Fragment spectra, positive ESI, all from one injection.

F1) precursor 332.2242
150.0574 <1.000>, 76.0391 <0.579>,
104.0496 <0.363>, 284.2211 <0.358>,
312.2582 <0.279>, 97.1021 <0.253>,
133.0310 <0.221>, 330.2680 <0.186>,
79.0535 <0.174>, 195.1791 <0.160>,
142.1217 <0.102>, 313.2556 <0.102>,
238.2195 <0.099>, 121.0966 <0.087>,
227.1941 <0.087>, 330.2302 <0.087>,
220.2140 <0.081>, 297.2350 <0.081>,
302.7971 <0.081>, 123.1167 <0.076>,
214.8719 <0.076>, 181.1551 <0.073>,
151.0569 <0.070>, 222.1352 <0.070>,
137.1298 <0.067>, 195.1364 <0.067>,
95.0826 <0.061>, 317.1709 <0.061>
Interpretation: Likely Met-C12:0, CCCCCCCCCCCC(=O)NC(CCSC)C(=O)O or a close isomer (C17H33NO3S, [M+H]+). Likely class: Carboxylic acids and derivatives. (p = 0.75). tR 362 s.
Structure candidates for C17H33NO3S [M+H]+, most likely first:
Met-C12:0, CCCCCCCCCCCC(=O)NC(CCSC)C(=O)O, p=47%
something else, p=53%

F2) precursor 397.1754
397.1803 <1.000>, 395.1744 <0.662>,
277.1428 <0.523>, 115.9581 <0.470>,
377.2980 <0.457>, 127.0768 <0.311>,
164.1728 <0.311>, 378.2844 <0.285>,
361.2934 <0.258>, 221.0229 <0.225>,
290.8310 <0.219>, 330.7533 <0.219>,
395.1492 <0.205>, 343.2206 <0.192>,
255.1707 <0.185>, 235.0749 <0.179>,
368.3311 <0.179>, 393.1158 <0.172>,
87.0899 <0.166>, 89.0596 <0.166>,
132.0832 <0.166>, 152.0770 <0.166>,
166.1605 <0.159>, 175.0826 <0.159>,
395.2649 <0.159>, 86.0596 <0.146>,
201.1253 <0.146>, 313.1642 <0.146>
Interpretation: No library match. No confident formula. Fragments with one fitting formula: 89.0596 C4H9O2+, 86.0596 C4H8NO+. tR 274 s.

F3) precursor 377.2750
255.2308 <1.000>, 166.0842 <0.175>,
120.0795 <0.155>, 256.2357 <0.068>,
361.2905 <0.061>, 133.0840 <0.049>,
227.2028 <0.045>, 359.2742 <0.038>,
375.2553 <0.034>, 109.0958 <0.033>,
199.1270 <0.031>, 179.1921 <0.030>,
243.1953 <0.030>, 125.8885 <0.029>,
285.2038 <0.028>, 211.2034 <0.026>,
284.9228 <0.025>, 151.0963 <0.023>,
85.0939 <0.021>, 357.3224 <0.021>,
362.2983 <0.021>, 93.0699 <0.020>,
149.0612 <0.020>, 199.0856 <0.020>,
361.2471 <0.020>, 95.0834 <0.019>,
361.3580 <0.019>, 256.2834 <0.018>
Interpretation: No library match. Formula candidates: C17H37N4O5+, score 0.13. Fragments with one fitting formula: 120.0795 C8H10N+. tR 422 s.

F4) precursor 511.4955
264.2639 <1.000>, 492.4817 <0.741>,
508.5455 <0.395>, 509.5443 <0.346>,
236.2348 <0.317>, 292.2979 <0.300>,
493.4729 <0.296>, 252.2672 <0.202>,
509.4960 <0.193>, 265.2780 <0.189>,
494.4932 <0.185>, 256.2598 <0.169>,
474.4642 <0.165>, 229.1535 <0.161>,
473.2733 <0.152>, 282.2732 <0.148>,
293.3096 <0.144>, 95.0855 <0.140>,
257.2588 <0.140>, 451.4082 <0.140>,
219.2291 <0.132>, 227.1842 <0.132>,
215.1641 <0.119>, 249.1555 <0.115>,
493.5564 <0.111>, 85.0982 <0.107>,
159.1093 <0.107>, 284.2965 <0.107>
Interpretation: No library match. No confident formula. Fragments with one fitting formula: 95.0855 C7H11+. tR 561 s.

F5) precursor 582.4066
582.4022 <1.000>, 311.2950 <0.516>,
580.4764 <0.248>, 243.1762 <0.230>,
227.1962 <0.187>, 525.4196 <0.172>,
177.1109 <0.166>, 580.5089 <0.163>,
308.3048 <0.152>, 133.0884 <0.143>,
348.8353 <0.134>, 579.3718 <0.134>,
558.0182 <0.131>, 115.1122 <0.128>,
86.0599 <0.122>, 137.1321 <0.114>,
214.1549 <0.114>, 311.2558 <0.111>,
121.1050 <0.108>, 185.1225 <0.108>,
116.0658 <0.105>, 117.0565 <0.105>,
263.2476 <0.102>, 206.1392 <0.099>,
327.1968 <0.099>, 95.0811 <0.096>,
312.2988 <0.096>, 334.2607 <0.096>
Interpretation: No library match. No confident formula. Fragments with one fitting formula: 137.1321 C10H17+, 86.0599 C4H8NO+. tR 513 s.

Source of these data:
Species: Homo sapiens
Acquired on: maXis impact HD
Study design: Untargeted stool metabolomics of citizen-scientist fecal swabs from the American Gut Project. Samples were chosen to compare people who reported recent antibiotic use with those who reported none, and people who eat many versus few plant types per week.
Material: stool (fecal swab)
Method: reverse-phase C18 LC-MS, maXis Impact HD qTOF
Extract: 90% ethanol-water
Project: American Gut Phase 1 - Metabolomics
Keywords: human, stool, fecal, metabolome
